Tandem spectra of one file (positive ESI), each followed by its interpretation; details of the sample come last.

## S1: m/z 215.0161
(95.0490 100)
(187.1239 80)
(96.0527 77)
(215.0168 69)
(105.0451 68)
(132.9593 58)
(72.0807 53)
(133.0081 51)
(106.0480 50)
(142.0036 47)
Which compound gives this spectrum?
Composition C6H8NaO7+; not identified further. Another ion of the same compound would help confirm this. Much of the strong signal is not assigned to this ion. tR 0.8 min. Collision energy 60.

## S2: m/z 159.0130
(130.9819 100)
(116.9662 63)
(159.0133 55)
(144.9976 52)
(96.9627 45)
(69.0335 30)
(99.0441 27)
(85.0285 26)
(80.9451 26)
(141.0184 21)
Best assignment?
Reads as inorganic or metal-containing ion. Confidence 0.80. The spectrum may be mixed. tR 0.8 min. Collision energy 60.

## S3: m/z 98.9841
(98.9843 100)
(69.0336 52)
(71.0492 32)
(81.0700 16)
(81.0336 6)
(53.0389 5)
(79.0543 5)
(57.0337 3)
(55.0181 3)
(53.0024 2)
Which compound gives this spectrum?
No confident match or formula. The spectrum may be mixed. tR 0.9 min. Collision energy 60.

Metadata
Species: Cormus domestica
Instrument: Thermo Q Exactive Orbitrap
Study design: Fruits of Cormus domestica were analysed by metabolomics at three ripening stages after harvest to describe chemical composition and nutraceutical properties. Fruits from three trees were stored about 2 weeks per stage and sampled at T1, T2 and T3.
Material: fruit
Extract: ethanol:water 4:1
Method: positive mode, data-dependent top5 MS2
Time: T1 (harvest ripening stage 1)
Sample: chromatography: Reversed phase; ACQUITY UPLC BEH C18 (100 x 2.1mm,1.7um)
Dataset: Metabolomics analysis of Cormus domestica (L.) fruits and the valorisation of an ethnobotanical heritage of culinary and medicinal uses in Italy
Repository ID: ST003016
